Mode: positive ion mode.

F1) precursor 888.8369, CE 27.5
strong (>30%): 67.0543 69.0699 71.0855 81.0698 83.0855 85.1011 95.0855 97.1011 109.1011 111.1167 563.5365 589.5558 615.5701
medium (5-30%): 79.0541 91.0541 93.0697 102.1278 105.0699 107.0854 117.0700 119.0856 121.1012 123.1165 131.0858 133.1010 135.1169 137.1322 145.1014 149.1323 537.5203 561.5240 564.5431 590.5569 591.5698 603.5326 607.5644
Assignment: Tentative composition C57H110NO5+.
Assigned peaks: 615.5701 = C41H75O3+; 607.5644 = C39H75O4+; 603.5326 = C39H71O4+; 591.5698 = C39H75O3+; 589.5558 = C39H73O3+; 561.5240 = C37H69O3+; 149.1323 = C11H17+; 145.1014 = C11H13+; 137.1322 = C10H17+; 135.1169 = C10H15+; 133.1010 = C10H13+; 131.0858 = C10H11+; 119.0856 = C9H11+; 117.0700 = C9H9+; 111.1167 = C8H15+; 109.1011 = C8H13+; 107.0854 = C8H11+; 105.0699 = C8H9+; 97.1011 = C7H13+; 95.0855 = C7H11+; 93.0697 = C7H9+; 91.0541 = C7H7+; 85.1011 = C6H13+; 83.0855 = C6H11+; 81.0698 = C6H9+; 79.0541 = C6H7+; 71.0855 = C5H11+; 69.0699 = C5H9+; 67.0543 = C5H7+

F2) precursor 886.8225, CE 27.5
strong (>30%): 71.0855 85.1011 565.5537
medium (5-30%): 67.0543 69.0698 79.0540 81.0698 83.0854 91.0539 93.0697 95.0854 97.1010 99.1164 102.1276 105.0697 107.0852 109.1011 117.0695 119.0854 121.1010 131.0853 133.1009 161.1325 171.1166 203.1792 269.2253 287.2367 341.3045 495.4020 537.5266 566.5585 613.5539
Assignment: Tentative composition C57H108NO5+.
Assigned peaks: 613.5539 = C41H73O3+; 565.5537 = C37H73O3+; 537.5266 = C38H67N+•; 341.3045 = C21H41O3+; 287.2367 = C20H31O+; 269.2253 = C20H29+; 203.1792 = C15H23+; 171.1166 = C13H15+; 161.1325 = C12H17+; 133.1009 = C10H13+; 131.0853 = C10H11+; 119.0854 = C9H11+; 117.0695 = C9H9+; 109.1011 = C8H13+; 107.0852 = C8H11+; 105.0697 = C8H9+; 99.1164 = C7H15+; 97.1010 = C7H13+; 95.0854 = C7H11+; 93.0697 = C7H9+; 91.0539 = C7H7+; 85.1011 = C6H13+; 83.0854 = C6H11+; 81.0698 = C6H9+; 79.0540 = C6H7+; 71.0855 = C5H11+; 69.0698 = C5H9+; 67.0543 = C5H7+

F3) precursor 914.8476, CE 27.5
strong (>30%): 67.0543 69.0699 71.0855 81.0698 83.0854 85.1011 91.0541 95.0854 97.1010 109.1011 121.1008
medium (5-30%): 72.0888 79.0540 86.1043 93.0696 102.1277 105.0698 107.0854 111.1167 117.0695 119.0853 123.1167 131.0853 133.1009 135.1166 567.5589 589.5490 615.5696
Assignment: By mass alone: 135.1166 C10H15+, 133.1009 C10H13+, 131.0853 C10H11+, 119.0853 C9H11+, 117.0695 C9H9+, 111.1167 C8H15+, 109.1011 C8H13+, 107.0854 C8H11+, 105.0698 C8H9+, 102.1277 C6H16N+, 97.1010 C7H13+, 95.0854 C7H11+, 93.0696 C7H9+, 91.0541 C7H7+, 85.1011 C6H13+, 83.0854 C6H11+, 81.0698 C6H9+, 79.0540 C6H7+, 71.0855 C5H11+, 69.0699 C5H9+, 67.0543 C5H7+.

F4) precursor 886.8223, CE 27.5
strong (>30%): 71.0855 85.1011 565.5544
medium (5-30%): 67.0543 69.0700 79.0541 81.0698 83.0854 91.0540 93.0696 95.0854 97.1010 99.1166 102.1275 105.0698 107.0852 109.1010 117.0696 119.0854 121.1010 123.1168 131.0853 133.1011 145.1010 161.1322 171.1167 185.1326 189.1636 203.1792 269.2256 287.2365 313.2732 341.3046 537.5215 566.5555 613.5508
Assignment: Tentative composition C57H108NO5+.
Assigned peaks: 565.5544 = C37H73O3+; 341.3046 = C21H41O3+; 313.2732 = C19H37O3+; 287.2365 = C20H31O+; 269.2256 = C20H29+; 203.1792 = C15H23+; 189.1636 = C14H21+; 185.1326 = C14H17+; 171.1167 = C13H15+; 161.1322 = C12H17+; 145.1010 = C11H13+; 133.1011 = C10H13+; 131.0853 = C10H11+; 119.0854 = C9H11+; 117.0696 = C9H9+; 109.1010 = C8H13+; 107.0852 = C8H11+; 105.0698 = C8H9+; 99.1166 = C7H15+; 97.1010 = C7H13+; 95.0854 = C7H11+; 93.0696 = C7H9+; 91.0540 = C7H7+; 85.1011 = C6H13+; 83.0854 = C6H11+; 81.0698 = C6H9+; 79.0541 = C6H7+; 71.0855 = C5H11+; 69.0700 = C5H9+; 67.0543 = C5H7+

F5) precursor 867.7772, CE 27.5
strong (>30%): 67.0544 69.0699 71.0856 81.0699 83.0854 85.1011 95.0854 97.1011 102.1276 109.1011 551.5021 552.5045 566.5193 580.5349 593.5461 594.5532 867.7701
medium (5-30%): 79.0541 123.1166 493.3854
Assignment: Tentative composition C55H104NaO5+.
Assigned peaks: 867.7701 = C55H104NaO5+ precursor; 593.5461 = C36H74NaO4+; 551.5021 = C35H67O4+; 493.3854 = C28H54NaO5+; 109.1011 = C8H13+; 97.1011 = C7H13+; 95.0854 = C7H11+; 85.1011 = C6H13+; 83.0854 = C6H11+; 81.0699 = C6H9+; 79.0541 = C6H7+; 71.0856 = C5H11+; 69.0699 = C5H9+; 67.0544 = C5H7+

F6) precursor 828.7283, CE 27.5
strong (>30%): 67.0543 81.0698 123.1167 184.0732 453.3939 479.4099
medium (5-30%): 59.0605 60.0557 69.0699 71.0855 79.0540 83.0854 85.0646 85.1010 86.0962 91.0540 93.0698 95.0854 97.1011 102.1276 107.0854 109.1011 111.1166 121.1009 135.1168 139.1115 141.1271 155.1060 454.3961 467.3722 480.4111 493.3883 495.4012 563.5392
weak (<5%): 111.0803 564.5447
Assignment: By mass alone: 155.1060 C9H15O2+, 141.1271 C9H17O+, 139.1115 C9H15O+, 135.1168 C10H15+, 111.1166 C8H15+, 109.1011 C8H13+, 107.0854 C8H11+, 102.1276 C6H16N+, 97.1011 C7H13+, 95.0854 C7H11+, 93.0698 C7H9+, 91.0540 C7H7+, 86.0962 C5H12N+, 85.1010 C6H13+, 85.0646 C5H9O+, 83.0854 C6H11+, 81.0698 C6H9+, 79.0540 C6H7+, 71.0855 C5H11+, 69.0699 C5H9+, 67.0543 C5H7+, 59.0605 C2H7N2+.

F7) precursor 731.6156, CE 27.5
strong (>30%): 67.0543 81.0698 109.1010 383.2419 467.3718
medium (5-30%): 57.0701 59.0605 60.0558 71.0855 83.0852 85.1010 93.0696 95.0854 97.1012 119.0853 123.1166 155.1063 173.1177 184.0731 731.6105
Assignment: The ion is C44H84NaO6+. Another ion of the same compound would help confirm this.
Assigned peaks: 731.6105 = C44H84NaO6+ precursor; 467.3718 = C28H51O5+; 173.1177 = C9H17O3+; 155.1063 = C9H15O2+; 119.0853 = C9H11+; 109.1010 = C8H13+; 97.1012 = C7H13+; 95.0854 = C7H11+; 93.0696 = C7H9+; 85.1010 = C6H13+; 83.0852 = C6H11+; 81.0698 = C6H9+; 71.0855 = C5H11+; 67.0543 = C5H7+; 57.0701 = C4H9+

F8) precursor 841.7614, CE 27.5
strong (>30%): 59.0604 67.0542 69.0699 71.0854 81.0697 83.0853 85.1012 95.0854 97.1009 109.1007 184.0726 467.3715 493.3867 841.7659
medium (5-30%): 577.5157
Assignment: By mass alone: 109.1007 C8H13+, 97.1009 C7H13+, 95.0854 C7H11+, 85.1012 C6H13+, 83.0853 C6H11+, 81.0697 C6H9+, 71.0854 C5H11+, 69.0699 C5H9+, 67.0542 C5H7+, 59.0604 C2H7N2+.

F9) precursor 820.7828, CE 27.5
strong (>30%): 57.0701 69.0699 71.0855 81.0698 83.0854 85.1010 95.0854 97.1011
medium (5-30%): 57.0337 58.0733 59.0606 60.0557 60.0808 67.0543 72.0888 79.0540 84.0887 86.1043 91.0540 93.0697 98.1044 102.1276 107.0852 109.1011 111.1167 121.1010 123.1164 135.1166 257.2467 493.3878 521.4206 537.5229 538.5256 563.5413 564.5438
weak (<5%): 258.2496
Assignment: By mass alone: 135.1166 C10H15+, 111.1167 C8H15+, 109.1011 C8H13+, 107.0852 C8H11+, 102.1276 C6H16N+, 97.1011 C7H13+, 95.0854 C7H11+, 93.0697 C7H9+, 91.0540 C7H7+, 85.1010 C6H13+, 83.0854 C6H11+, 81.0698 C6H9+, 79.0540 C6H7+, 71.0855 C5H11+, 69.0699 C5H9+, 67.0543 C5H7+, 60.0808 C3H10N+, 59.0606 C2H7N2+, 57.0701 C4H9+, 57.0337 C3H5O+.

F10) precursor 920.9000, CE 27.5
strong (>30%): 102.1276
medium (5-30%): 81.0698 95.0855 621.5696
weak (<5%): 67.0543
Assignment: By mass alone: 102.1276 C6H16N+, 95.0855 C7H11+, 81.0698 C6H9+.

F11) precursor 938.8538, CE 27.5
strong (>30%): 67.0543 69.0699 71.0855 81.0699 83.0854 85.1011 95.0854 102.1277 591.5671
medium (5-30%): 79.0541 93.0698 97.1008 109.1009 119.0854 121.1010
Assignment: Tentative composition C61H112NO5+. Another ion of the same compound would help confirm this.
Assigned peaks: 119.0854 = C9H11+; 109.1009 = C8H13+; 102.1277 = C6H16N+; 97.1008 = C7H13+; 95.0854 = C7H11+; 93.0698 = C7H9+; 85.1011 = C6H13+; 83.0854 = C6H11+; 81.0699 = C6H9+; 79.0541 = C6H7+; 71.0855 = C5H11+; 69.0699 = C5H9+; 67.0543 = C5H7+

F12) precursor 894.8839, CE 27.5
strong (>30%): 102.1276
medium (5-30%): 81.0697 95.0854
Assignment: Tentative composition C57H116NO5+.
Assigned peaks: 95.0854 = C7H11+; 81.0697 = C6H9+

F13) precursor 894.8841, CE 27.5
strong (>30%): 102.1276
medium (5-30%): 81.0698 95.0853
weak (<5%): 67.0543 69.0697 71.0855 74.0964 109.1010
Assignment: Tentative composition C57H116NO5+.
Assigned peaks: 109.1010 = C8H13+; 95.0853 = C7H11+; 81.0698 = C6H9+; 71.0855 = C5H11+; 69.0697 = C5H9+; 67.0543 = C5H7+

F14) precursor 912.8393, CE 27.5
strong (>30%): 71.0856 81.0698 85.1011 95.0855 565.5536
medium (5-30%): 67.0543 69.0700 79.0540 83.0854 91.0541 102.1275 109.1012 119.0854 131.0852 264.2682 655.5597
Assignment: Tentative composition C59H110NO5+.
Assigned peaks: 565.5536 = C37H73O3+; 264.2682 = C18H34N+; 131.0852 = C10H11+; 119.0854 = C9H11+; 109.1012 = C8H13+; 95.0855 = C7H11+; 91.0541 = C7H7+; 85.1011 = C6H13+; 83.0854 = C6H11+; 81.0698 = C6H9+; 79.0540 = C6H7+; 71.0856 = C5H11+; 69.0700 = C5H9+; 67.0543 = C5H7+

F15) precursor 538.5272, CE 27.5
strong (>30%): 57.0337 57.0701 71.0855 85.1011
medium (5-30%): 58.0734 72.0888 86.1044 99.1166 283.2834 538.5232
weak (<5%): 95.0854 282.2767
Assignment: By mass alone: 99.1166 C7H15+, 85.1011 C6H13+, 71.0855 C5H11+, 57.0701 C4H9+, 57.0337 C3H5O+.

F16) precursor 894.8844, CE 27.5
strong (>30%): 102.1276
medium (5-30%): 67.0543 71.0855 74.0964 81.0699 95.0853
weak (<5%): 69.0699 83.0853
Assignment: Tentative composition C57H116NO5+.
Assigned peaks: 95.0853 = C7H11+; 83.0853 = C6H11+; 81.0699 = C6H9+; 71.0855 = C5H11+; 69.0699 = C5H9+; 67.0543 = C5H7+
